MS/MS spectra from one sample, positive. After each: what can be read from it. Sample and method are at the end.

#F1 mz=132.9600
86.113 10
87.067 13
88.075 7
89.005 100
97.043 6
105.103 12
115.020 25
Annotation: Likely inorganic or metal-containing ion. A better scan would help confirm this. tR 6.6 min.

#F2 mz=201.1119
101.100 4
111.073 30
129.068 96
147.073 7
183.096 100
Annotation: Tentative composition C10H17O4+. A better scan would help confirm this. Some main peaks are unassigned, so the spectrum may be mixed. tR 6.6 min.

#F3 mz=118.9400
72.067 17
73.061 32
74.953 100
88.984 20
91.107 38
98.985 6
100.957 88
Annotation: Likely inorganic or metal-containing ion. A better scan would help confirm this. tR 6.6 min.

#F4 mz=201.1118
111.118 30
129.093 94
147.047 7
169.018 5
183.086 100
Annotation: Tentative composition C10H17O4+. A better scan would help confirm this. tR 6.6 min.
Fragment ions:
- 111.118 C8H15+ loss of C2H2O4
- 129.093 C7H13O2+ loss of C3H4O2

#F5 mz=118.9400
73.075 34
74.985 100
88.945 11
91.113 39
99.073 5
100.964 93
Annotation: Likely inorganic or metal-containing ion. A better scan would help confirm this. tR 6.6 min.

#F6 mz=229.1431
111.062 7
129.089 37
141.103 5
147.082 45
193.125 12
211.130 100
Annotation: Tentative composition C12H21O4+. tR 6.6 min.

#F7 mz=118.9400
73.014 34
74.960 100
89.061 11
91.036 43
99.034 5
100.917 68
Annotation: Likely inorganic or metal-containing ion. A better scan would help confirm this. tR 6.6 min.

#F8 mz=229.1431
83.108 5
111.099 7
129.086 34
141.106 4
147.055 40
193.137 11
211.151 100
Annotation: Tentative composition C12H21O4+. A better scan would help confirm this. Some main peaks are unassigned, so the spectrum may be mixed. tR 6.6 min.

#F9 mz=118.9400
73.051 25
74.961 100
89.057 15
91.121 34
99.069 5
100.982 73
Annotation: Likely inorganic or metal-containing ion. tR 6.7 min.

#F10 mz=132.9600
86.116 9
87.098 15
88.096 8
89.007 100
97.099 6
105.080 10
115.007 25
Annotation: Likely inorganic or metal-containing ion. A better scan would help confirm this. tR 6.5 min.

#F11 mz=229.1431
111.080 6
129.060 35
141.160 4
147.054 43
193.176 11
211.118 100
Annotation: Tentative composition C12H21O4+. A better scan would help confirm this. Some main peaks are unassigned, so the spectrum may be mixed. tR 6.5 min.

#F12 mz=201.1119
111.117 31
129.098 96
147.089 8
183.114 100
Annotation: Tentative composition C10H17O4+. A better scan would help confirm this. Some main peaks are unassigned, so the spectrum may be mixed. tR 6.7 min.

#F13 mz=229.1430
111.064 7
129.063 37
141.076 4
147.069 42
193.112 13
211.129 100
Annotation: Likely formula C12H20O4 ([M+H]+, ion C12H21O4+). tR 6.7 min.

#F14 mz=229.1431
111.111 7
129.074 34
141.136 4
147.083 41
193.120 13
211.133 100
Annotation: Likely formula C12H20O4 ([M+H]+, ion C12H21O4+). A better scan would help confirm this. tR 6.7 min.
Fragment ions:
- 193.120 C12H17O2+ loss of 2 H2O
- 211.133 C12H19O3+ loss of H2O

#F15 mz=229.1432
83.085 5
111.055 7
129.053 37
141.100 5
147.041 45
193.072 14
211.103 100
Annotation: Tentative composition C12H21O4+. A better scan would help confirm this. Some main peaks are unassigned, so the spectrum may be mixed. tR 6.6 min.

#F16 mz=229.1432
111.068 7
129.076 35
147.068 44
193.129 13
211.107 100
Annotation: Composition C12H21O4+; not identified further. A better scan would help confirm this. Some main peaks are unassigned, so the spectrum may be mixed. tR 6.6 min.

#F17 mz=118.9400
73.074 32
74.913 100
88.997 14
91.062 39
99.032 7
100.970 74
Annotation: Likely inorganic or metal-containing ion. A better scan would help confirm this. tR 6.6 min.

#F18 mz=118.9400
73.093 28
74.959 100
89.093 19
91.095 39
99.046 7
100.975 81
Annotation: Likely inorganic or metal-containing ion. A better scan would help confirm this. tR 6.6 min.

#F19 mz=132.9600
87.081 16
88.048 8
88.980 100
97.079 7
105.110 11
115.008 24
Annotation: Likely inorganic or metal-containing ion. A better scan would help confirm this. tR 6.7 min.

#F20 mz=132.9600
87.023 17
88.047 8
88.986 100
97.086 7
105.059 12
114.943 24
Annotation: Likely inorganic or metal-containing ion. A better scan would help confirm this. tR 6.6 min.

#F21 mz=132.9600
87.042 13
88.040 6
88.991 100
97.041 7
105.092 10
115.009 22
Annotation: Likely inorganic or metal-containing ion. A better scan would help confirm this. tR 6.6 min.

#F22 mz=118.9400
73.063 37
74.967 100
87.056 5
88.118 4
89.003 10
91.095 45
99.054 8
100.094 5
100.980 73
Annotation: Likely inorganic or metal-containing ion. A better scan would help confirm this. tR 6.7 min.

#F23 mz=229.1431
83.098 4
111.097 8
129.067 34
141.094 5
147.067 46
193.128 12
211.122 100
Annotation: Composition C12H21O4+; not identified further. A better scan would help confirm this. Some main peaks are unassigned, so the spectrum may be mixed. tR 6.6 min.

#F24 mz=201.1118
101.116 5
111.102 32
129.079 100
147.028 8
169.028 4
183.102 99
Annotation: Tentative composition C10H17O4+. A better scan would help confirm this. tR 6.6 min.

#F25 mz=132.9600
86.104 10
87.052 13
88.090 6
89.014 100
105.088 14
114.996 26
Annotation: Likely inorganic or metal-containing ion. A better scan would help confirm this. tR 6.6 min.

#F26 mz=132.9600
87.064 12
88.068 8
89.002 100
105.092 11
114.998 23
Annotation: Likely inorganic or metal-containing ion. A better scan would help confirm this. tR 6.6 min.

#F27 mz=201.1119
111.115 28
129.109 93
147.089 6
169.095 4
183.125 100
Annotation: Tentative composition C10H17O4+. A better scan would help confirm this. Some main peaks are unassigned, so the spectrum may be mixed. tR 6.6 min.

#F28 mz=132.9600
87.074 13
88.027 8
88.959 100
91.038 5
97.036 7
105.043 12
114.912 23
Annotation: Likely inorganic or metal-containing ion. A better scan would help confirm this. tR 6.7 min.

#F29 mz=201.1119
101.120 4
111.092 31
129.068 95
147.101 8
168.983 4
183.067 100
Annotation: Tentative composition C10H17O4+. A better scan would help confirm this. Some main peaks are unassigned, so the spectrum may be mixed. tR 6.6 min.

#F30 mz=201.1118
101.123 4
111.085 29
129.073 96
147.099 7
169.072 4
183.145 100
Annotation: Tentative composition C10H17O4+. A better scan would help confirm this. Some main peaks are unassigned, so the spectrum may be mixed. tR 6.6 min.

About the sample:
MS platform: LTQ Orbitrap Velos (Thermo Scientific)
Study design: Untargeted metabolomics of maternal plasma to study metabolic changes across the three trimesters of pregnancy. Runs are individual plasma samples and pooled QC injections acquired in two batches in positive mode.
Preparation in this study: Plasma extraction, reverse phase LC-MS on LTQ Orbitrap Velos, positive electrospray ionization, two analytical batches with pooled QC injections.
Run type: pooled QC
Title: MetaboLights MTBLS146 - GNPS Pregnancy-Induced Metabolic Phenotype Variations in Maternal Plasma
